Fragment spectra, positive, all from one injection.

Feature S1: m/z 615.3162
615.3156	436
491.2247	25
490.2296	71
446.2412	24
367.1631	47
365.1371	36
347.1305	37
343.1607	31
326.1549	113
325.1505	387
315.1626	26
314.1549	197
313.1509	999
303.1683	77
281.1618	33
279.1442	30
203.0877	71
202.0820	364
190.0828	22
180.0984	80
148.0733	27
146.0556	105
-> Tentatively Urobilinogen, CCC1=C(C)C(Cc2[nH]c(Cc3[nH]c(CC4NC(=O)C(C)=C4CC)c(C)c3CCC(=O)O)c(CCC(=O)O)c2C)NC1=O (C33H44N4O6, [M+Na]+). Confidence 0.56. RT = 318 s.
Ranked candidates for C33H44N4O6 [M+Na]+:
- Urobilinogen, CCC1=C(C)C(Cc2[nH]c(Cc3[nH]c(CC4NC(=O)C(C)=C4CC)c(C)c3CCC(=O)O)c(CCC(=O)O)c2C)NC1=O, p=56%
- CCC1=C(C)C(Cc2[nH]c(Cc3[nH]c(CC4NC(=O)C(CC)=C4C)c(C)c3CCC(=O)O)c(CCC(=O)O)c2C)NC1=O, p=16%
- something else, p=28%
Peak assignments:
- 180.0984 = C8H15NNaO2+
- 615.3156 = precursor

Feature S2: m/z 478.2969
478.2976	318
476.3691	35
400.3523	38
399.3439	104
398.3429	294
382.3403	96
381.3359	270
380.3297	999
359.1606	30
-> Best ion formula, uncertain: C27H44NO4S+. Likely class: Steroids and steroid derivatives. Confidence 0.63. RT = 266 s.
Peak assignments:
- 380.3297 = C27H42N+ loss of H2O4S
- 478.2976 = precursor

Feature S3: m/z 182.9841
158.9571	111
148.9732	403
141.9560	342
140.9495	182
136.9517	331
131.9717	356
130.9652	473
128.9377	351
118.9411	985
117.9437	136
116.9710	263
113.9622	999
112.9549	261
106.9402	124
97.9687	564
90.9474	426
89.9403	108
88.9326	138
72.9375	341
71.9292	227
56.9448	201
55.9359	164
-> Reads as inorganic or metal-containing ion. Confidence 0.80. RT = 745 s

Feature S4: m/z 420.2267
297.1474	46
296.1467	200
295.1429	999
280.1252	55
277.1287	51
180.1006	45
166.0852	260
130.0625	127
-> Best ion formula, uncertain: C25H30N3O3+. Confidence 0.61. RT = 301 s.
Peak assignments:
- 166.0852 = C9H12NO2+
- 180.1006 = C10H14NO2+
- 295.1429 = C18H19N2O2+

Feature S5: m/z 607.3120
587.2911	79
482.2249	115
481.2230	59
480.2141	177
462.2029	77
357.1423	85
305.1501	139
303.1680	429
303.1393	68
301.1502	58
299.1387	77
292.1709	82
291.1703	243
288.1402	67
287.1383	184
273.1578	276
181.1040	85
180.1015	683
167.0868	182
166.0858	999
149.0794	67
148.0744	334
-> Best ion formula, uncertain: C33H43N4O7+. Confidence 0.88. RT = 283 s.
Peak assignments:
- 148.0744 = C9H10NO+
- 166.0858 = C9H12NO2+
- 180.1015 = C10H14NO2+
- 273.1578 = C16H21N2O2+
- 287.1383 = C16H19N2O3+
- 303.1680 = C17H23N2O3+
- 357.1423 = C19H21N2O5+
- 480.2141 = C31H30NO4+
- 482.2249 = C26H32N3O6+

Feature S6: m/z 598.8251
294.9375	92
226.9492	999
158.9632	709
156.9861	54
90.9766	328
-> Reads as inorganic or metal-containing ion. Confidence 0.80. RT = 699 s

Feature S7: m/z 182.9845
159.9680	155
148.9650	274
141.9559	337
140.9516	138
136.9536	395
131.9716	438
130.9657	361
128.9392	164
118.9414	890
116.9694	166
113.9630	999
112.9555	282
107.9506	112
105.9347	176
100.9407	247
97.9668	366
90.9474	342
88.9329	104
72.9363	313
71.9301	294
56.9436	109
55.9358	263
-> Reads as inorganic or metal-containing ion. Confidence 0.80. RT = 746 s

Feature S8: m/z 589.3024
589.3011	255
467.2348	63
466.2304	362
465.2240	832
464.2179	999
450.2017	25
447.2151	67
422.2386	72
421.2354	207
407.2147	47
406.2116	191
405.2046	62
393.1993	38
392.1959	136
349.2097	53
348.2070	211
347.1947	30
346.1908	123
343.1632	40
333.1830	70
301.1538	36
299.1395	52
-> C33H41N4O6+; most likely C33H40N4O6 as [M+H]+. No structure assigned. Confidence 0.87. RT = 277 s.
Ranked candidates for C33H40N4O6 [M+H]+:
- CC=C1C(=CC2=NC(=Cc3[nH]c(CC4NC(=O)C(CC)=C4C)c(C)c3CCC(=O)O)C(CCC(=O)O)=C2C)NC(=O)C1C (in silico), p=13%
- something else, p=87%
Peak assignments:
- 333.1830 = C23H25O2+
- 343.1632 = C19H23N2O4+
- 346.1908 = C22H24N3O+
- 348.2070 = C22H26N3O+
- 405.2046 = C26H29O4+
- 447.2151 = C28H31O5+
- 465.2240 = C28H33O6+
- 466.2304 = C26H32N3O5+
- 589.3011 = precursor

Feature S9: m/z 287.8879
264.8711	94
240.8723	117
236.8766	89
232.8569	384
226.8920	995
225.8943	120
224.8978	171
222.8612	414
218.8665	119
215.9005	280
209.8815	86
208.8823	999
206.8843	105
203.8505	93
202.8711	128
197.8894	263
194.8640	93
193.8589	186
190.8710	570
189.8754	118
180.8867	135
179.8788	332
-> Reads as inorganic or metal-containing ion. Confidence 0.80. RT = 740 s

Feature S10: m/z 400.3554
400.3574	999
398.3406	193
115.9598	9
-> Best ion formula, uncertain: C27H46NO+. This scan alone may not settle the call. RT = 294 s

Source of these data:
Sample origin: Homo sapiens
Instrument: impact
Treatment: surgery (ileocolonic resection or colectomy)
Material: feces
Clinical group: Crohn's disease
Study: SEED Grants - IBD Fecal
Tags: GNPS, IBD, Fecal, Metabolomics
